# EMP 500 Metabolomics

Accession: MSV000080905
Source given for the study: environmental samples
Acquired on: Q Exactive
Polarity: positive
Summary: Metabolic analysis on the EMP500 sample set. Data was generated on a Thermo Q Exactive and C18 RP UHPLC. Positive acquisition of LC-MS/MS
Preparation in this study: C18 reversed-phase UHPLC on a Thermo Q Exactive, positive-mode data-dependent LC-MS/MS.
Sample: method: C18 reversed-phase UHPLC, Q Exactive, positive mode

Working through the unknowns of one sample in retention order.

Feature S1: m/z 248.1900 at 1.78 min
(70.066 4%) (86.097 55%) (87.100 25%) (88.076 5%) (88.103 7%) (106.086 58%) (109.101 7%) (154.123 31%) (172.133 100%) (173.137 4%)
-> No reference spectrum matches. No formula scored well. Low-mass fragments fit 86.097 C5H12N+.

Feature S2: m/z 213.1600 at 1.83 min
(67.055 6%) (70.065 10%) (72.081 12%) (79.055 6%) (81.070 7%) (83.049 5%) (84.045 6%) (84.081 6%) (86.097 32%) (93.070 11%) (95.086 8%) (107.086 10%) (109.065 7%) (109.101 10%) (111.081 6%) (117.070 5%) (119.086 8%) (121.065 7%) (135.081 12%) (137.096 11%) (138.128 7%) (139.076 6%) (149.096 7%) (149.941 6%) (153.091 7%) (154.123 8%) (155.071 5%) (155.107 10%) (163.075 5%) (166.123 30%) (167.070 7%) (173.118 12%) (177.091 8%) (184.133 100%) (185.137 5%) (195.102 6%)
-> Best ion formula, uncertain: C11H21N2O2+. Another ion of the same compound would help confirm this.
Peak assignments: m/z 67.055 C5H7+ | m/z 70.065 C4H8N+ | m/z 72.081 C4H10N+ | m/z 79.055 C6H7+ | m/z 81.070 C6H9+ | m/z 83.049 C5H7O+ | m/z 84.045 C4H6NO+ | m/z 84.081 C5H10N+ | m/z 86.097 C5H12N+ | m/z 93.070 C7H9+ | m/z 95.086 C7H11+ | m/z 107.086 C8H11+ | m/z 109.065 C7H9O+ | m/z 109.101 C8H13+ | m/z 111.081 C7H11O+ | m/z 117.070 C9H9+ (loss of C2H12N2O2) | m/z 119.086 C9H11+ (loss of C2H10N2O2) | m/z 121.065 C8H9O+ (loss of C3H12N2O) | m/z 135.081 C9H11O+ (loss of C2H10N2O) | m/z 137.096 C9H13O+ (loss of C2H8N2O) | m/z 138.128 C9H16N+ (loss of C2H5NO2) | m/z 139.076 C8H11O2+ (loss of C3H10N2) | m/z 149.096 C10H13O+ (loss of CH8N2O) | m/z 153.091 C9H13O2+ (loss of C2H8N2) | m/z 154.123 C9H16NO+ (loss of C2H5NO) | m/z 155.107 C9H15O2+ (loss of C2H6N2) | m/z 166.123 C10H16NO+ (loss of CH5NO) | m/z 184.133 C10H18NO2+ (loss of CH3N)

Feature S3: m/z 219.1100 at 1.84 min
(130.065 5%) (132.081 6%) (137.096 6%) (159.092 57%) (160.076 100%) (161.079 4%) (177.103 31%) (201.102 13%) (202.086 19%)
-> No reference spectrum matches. Ranked ion formulas (unconfirmed): C10H16N2NaO2+ (72% of fragment height).

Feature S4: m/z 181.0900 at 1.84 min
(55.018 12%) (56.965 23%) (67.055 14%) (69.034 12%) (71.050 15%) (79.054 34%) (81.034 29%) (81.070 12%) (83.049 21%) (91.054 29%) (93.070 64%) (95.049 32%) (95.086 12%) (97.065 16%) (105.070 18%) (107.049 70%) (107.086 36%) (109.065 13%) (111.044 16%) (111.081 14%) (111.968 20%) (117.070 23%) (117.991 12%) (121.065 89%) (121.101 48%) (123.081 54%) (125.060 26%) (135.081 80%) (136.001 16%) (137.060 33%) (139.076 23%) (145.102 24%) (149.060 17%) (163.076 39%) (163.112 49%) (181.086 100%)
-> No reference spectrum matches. No formula scored well.

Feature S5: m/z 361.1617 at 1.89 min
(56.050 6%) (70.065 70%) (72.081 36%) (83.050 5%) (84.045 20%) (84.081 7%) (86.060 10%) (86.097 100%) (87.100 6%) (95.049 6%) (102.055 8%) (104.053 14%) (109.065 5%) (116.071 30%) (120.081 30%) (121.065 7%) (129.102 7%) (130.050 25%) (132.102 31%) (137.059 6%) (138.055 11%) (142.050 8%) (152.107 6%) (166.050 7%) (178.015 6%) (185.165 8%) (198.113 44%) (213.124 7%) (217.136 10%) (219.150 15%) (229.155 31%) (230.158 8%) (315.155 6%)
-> Ion C15H25N2O8+, likely [M+H]+ of C15H24N2O8; structure open.
Peak assignments: m/z 56.050 C3H6N+ | m/z 70.065 C4H8N+ | m/z 72.081 C4H10N+ | m/z 83.050 C5H7O+ | m/z 84.045 C4H6NO+ | m/z 84.081 C5H10N+ | m/z 86.060 C4H8NO+ | m/z 86.097 C5H12N+ | m/z 95.049 C6H7O+ | m/z 102.055 C4H8NO2+ | m/z 109.065 C7H9O+ | m/z 116.071 C5H10NO2+ | m/z 120.081 C8H10N+ | m/z 121.065 C8H9O+ | m/z 129.102 C6H13N2O+ | m/z 130.050 C5H8NO3+ | m/z 132.102 C6H14NO2+ | m/z 137.059 C8H9O2+ | m/z 138.055 C7H8NO2+ | m/z 142.050 C6H8NO3+ | m/z 152.107 C9H14NO+ | m/z 166.050 C8H8NO3+ | m/z 185.165 C10H21N2O+ | m/z 198.113 C10H16NO3+ | m/z 213.124 C10H17N2O3+ | m/z 219.150 C13H19N2O+ | m/z 229.155 C11H21N2O3+ | m/z 315.155 C14H23N2O6+ (loss of CH2O2)
Chance of each structure for C15H24N2O8 [M+H]+: CC(C)CC(NC(=O)CCC(NC(=O)CCC(=O)O)C(=O)O)C(=O)O (in silico) (0.08) | CCC(C)C(NC(=O)CCC(NC(=O)CCC(=O)O)C(=O)O)C(=O)O (in silico) (0.03) | other (0.89)

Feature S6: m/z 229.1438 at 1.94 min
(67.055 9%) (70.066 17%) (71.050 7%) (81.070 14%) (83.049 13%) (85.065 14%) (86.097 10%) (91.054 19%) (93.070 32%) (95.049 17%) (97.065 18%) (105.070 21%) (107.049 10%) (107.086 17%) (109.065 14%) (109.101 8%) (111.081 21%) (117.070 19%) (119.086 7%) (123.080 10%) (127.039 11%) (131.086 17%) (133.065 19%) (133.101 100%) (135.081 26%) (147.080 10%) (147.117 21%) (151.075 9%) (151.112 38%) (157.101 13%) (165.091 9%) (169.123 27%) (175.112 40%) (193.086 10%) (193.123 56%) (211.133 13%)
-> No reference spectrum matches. No formula scored well. Mass differences fit H2O to 211.133, 2 H2O to 193.123, 3 H2O to 175.112, C2H4O2 to 169.123. Low-mass fragments fit 109.101 C8H13+, 107.086 C8H11+, 93.070 C7H9+, 86.097 C5H12N+, 81.070 C6H9+, 71.050 C4H7O+, 70.066 C4H8N+, 67.055 C5H7+.

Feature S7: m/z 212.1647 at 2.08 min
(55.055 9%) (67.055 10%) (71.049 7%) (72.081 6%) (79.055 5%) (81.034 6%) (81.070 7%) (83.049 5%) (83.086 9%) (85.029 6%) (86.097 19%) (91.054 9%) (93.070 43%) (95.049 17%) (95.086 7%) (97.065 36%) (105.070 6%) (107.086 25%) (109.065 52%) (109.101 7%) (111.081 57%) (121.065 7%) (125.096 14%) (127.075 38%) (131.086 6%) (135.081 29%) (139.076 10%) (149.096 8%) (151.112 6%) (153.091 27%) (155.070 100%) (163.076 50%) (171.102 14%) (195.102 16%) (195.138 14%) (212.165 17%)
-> Best ion formula, uncertain: C12H22NO2+.
Peak assignments: m/z 55.055 C4H7+ | m/z 67.055 C5H7+ | m/z 71.049 C4H7O+ | m/z 79.055 C6H7+ | m/z 81.034 C5H5O+ | m/z 81.070 C6H9+ | m/z 83.049 C5H7O+ | m/z 83.086 C6H11+ | m/z 85.029 C4H5O2+ | m/z 91.054 C7H7+ | m/z 93.070 C7H9+ | m/z 95.049 C6H7O+ | m/z 95.086 C7H11+ | m/z 97.065 C6H9O+ | m/z 105.070 C8H9+ | m/z 107.086 C8H11+ | m/z 109.065 C7H9O+ | m/z 109.101 C8H13+ | m/z 111.081 C7H11O+ | m/z 125.096 C8H13O+ (loss of C4H9NO) | m/z 127.075 C7H11O2+ (loss of C5H11N) | m/z 131.086 C10H11+ (loss of C2H11NO2) | m/z 135.081 C9H11O+ (loss of C3H11NO) | m/z 139.076 C8H11O2+ (loss of C4H11N) | m/z 149.096 C10H13O+ (loss of C2H9NO) | m/z 151.112 C10H15O+ (loss of C2H7NO) | m/z 153.091 C9H13O2+ (loss of C3H9N) | m/z 195.138 C12H19O2+ (loss of NH3) | m/z 212.165 C12H22NO2+ (precursor)

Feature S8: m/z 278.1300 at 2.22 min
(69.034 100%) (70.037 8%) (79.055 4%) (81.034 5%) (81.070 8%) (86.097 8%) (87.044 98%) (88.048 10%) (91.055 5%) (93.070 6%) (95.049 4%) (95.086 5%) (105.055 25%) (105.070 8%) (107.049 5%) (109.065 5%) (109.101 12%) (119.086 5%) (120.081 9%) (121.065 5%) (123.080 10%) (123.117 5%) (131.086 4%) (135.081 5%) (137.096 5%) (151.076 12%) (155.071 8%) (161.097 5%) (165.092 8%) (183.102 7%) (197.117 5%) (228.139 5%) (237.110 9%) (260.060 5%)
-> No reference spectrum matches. Ranked ion formulas (unconfirmed): C15H21NO2P+ (73% of fragment height). Low-mass fragments fit 123.117 C9H15+, 120.081 C8H10N+, 109.101 C8H13+, 105.070 C8H9+, 95.086 C7H11+, 93.070 C7H9+, 91.055 C7H7+, 86.097 C5H12N+, 81.070 C6H9+, 69.034 C4H5O+.

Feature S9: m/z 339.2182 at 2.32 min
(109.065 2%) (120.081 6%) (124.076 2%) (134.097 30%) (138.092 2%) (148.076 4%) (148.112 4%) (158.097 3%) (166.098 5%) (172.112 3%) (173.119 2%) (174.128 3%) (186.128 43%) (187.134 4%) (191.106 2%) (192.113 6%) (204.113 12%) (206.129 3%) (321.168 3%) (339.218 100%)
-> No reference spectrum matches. Ranked ion formulas (unconfirmed): C20H27N4O+ (92% of fragment height). Low-mass fragments fit 174.128 C12H16N+, 172.112 C12H14N+, 158.097 C11H12N+, 148.112 C10H14N+, 134.097 C9H12N+, 120.081 C8H10N+.

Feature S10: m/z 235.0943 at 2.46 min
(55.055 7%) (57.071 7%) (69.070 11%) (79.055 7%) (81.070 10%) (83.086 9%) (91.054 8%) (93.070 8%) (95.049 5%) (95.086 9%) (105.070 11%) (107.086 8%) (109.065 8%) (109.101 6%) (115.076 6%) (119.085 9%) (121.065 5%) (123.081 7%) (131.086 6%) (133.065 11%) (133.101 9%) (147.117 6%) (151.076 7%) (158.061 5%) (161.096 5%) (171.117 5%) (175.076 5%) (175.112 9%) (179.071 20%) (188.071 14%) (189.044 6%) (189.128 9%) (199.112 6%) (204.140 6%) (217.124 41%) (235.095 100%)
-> Ion C11H16NaO4+, likely [M+Na]+ of C11H16O4; structure open. Another ion of the same compound would help confirm this.
Peak assignments: m/z 55.055 C4H7+ | m/z 57.071 C4H9+ | m/z 69.070 C5H9+ | m/z 79.055 C6H7+ | m/z 81.070 C6H9+ | m/z 83.086 C6H11+ | m/z 91.054 C7H7+ | m/z 93.070 C7H9+ | m/z 95.049 C6H7O+ | m/z 95.086 C7H11+ | m/z 105.070 C8H9+ | m/z 107.086 C8H11+ | m/z 109.065 C7H9O+ | m/z 109.101 C8H13+ | m/z 115.076 C6H11O2+ | m/z 119.085 C9H11+ | m/z 121.065 C8H9O+ | m/z 123.081 C8H11O+ | m/z 131.086 C10H11+ | m/z 133.065 C9H9O+ | m/z 133.101 C10H13+ | m/z 151.076 C9H11O2+ (loss of C2H5NaO2) | m/z 161.096 C11H13O+ (loss of H3NaO3) | m/z 175.076 C11H11O2+ (loss of H5NaO2) | m/z 179.071 C10H11O3+ (loss of CH5NaO) | m/z 235.095 C11H16NaO4+ (precursor)

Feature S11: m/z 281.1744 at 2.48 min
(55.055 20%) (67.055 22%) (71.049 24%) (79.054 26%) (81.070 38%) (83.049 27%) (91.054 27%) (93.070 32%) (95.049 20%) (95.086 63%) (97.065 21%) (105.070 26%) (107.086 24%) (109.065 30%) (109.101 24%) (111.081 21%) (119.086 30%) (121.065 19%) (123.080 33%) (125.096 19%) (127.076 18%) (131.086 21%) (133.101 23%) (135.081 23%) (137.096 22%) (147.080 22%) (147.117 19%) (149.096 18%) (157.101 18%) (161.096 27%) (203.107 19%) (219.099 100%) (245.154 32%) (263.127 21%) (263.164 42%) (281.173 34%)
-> Ion formula C16H25O4+; adduct and structure open.
Peak assignments: m/z 55.055 C4H7+ | m/z 67.055 C5H7+ | m/z 71.049 C4H7O+ | m/z 79.054 C6H7+ | m/z 81.070 C6H9+ | m/z 83.049 C5H7O+ | m/z 91.054 C7H7+ | m/z 93.070 C7H9+ | m/z 95.049 C6H7O+ | m/z 95.086 C7H11+ | m/z 97.065 C6H9O+ | m/z 105.070 C8H9+ | m/z 107.086 C8H11+ | m/z 109.065 C7H9O+ | m/z 109.101 C8H13+ | m/z 111.081 C7H11O+ | m/z 119.086 C9H11+ | m/z 121.065 C8H9O+ | m/z 123.080 C8H11O+ | m/z 125.096 C8H13O+ | m/z 127.076 C7H11O2+ | m/z 131.086 C10H11+ | m/z 133.101 C10H13+ | m/z 135.081 C9H11O+ | m/z 137.096 C9H13O+ | m/z 147.080 C10H11O+ | m/z 147.117 C11H15+ | m/z 149.096 C10H13O+ | m/z 161.096 C11H13O+ | m/z 203.107 C13H15O2+ (loss of C3H10O2) | m/z 245.154 C16H21O2+ (loss of 2 H2O) | m/z 263.164 C16H23O3+ (loss of H2O) | m/z 281.173 C16H25O4+ (precursor)

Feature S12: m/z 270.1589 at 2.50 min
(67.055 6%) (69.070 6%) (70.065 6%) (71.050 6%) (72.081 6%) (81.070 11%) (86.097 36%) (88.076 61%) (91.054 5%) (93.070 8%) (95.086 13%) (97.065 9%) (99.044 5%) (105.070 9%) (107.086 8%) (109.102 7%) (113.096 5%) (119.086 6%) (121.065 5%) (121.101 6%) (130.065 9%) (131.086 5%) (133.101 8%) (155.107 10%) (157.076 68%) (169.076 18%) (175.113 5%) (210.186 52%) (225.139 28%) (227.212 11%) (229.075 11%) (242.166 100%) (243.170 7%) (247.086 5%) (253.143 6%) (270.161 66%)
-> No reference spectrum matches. No formula scored well. Mass differences fit CO to 242.166. Low-mass fragments fit 157.076 C10H9N2+, 133.101 C10H13+, 131.086 C10H11+, 130.065 C9H8N+, 119.086 C9H11+, 109.102 C8H13+, 107.086 C8H11+, 105.070 C8H9+, 95.086 C7H11+, 93.070 C7H9+, 91.054 C7H7+, 88.076 C4H10NO+, 86.097 C5H12N+, 81.070 C6H9+, 72.081 C4H10N+, 71.050 C4H7O+, 70.065 C4H8N+, 69.070 C5H9+, 67.055 C5H7+.

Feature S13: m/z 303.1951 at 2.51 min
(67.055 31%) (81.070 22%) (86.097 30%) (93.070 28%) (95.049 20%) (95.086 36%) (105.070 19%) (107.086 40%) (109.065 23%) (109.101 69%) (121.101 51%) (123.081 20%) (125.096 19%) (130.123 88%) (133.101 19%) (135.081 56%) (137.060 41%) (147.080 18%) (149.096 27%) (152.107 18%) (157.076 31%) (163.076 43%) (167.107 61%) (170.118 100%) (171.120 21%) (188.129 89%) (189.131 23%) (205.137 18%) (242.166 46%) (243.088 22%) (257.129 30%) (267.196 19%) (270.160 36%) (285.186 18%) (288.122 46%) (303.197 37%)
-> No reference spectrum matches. No formula scored well. Mass differences fit H2O to 285.186. Low-mass fragments fit 133.101 C10H13+, 109.101 C8H13+, 107.086 C8H11+, 105.070 C8H9+, 95.086 C7H11+, 93.070 C7H9+, 86.097 C5H12N+, 81.070 C6H9+, 67.055 C5H7+.

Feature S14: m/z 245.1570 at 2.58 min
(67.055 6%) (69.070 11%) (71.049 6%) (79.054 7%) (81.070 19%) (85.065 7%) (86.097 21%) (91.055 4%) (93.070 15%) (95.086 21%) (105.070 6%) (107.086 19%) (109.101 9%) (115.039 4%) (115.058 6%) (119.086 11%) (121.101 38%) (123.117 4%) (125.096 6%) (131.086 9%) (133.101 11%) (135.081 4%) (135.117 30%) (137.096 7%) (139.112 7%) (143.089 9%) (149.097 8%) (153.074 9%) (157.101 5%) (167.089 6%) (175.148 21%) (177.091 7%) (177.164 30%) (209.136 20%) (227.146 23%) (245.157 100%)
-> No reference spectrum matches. No formula scored well. Mass differences fit H2O to 227.146, 2 H2O to 209.136. Low-mass fragments fit 139.112 C9H15O+, 123.117 C9H15+, 109.101 C8H13+, 95.086 C7H11+, 86.097 C5H12N+, 81.070 C6H9+, 69.070 C5H9+, 67.055 C5H7+.

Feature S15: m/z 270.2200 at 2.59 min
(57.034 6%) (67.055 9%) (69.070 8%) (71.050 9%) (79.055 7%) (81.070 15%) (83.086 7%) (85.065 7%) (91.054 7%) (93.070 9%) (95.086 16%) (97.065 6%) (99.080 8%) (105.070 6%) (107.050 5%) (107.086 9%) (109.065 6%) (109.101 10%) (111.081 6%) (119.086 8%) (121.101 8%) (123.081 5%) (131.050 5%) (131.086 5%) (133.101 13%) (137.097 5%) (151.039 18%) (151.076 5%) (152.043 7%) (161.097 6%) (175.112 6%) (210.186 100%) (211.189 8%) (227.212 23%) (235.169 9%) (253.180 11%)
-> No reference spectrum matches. No formula scored well. Low-mass fragments fit 137.097 C9H13O+, 133.101 C10H13+, 119.086 C9H11+, 109.101 C8H13+, 107.086 C8H11+, 105.070 C8H9+, 95.086 C7H11+, 93.070 C7H9+, 91.054 C7H7+, 83.086 C6H11+, 81.070 C6H9+, 79.055 C6H7+, 69.070 C5H9+, 67.055 C5H7+, 57.034 C3H5O+.

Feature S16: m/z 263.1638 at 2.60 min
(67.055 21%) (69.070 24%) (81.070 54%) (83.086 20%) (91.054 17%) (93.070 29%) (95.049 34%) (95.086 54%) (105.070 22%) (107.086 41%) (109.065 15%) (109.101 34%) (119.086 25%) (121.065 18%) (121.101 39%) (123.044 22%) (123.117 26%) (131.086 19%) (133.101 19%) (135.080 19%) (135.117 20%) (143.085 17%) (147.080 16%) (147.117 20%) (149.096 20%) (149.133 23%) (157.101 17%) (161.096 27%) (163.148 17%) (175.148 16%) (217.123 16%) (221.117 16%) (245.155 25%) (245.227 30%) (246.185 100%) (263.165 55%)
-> Ion formula C16H23O3+; adduct and structure open.
Peak assignments: m/z 67.055 C5H7+ | m/z 69.070 C5H9+ | m/z 81.070 C6H9+ | m/z 83.086 C6H11+ | m/z 91.054 C7H7+ | m/z 93.070 C7H9+ | m/z 95.049 C6H7O+ | m/z 95.086 C7H11+ | m/z 105.070 C8H9+ | m/z 107.086 C8H11+ | m/z 109.065 C7H9O+ | m/z 109.101 C8H13+ | m/z 119.086 C9H11+ | m/z 121.065 C8H9O+ | m/z 123.044 C7H7O2+ | m/z 123.117 C9H15+ | m/z 131.086 C10H11+ | m/z 133.101 C10H13+ | m/z 135.080 C9H11O+ | m/z 135.117 C10H15+ | m/z 143.085 C11H11+ | m/z 147.080 C10H11O+ | m/z 147.117 C11H15+ | m/z 149.096 C10H13O+ | m/z 149.133 C11H17+ | m/z 157.101 C12H13+ | m/z 161.096 C11H13O+ | m/z 163.148 C12H19+ | m/z 175.148 C13H19+ (loss of C3H4O3) | m/z 217.123 C14H17O2+ (loss of C2H6O) | m/z 221.117 C13H17O3+ (loss of C3H6) | m/z 245.155 C16H21O2+ (loss of H2O) | m/z 263.165 C16H23O3+ (precursor)
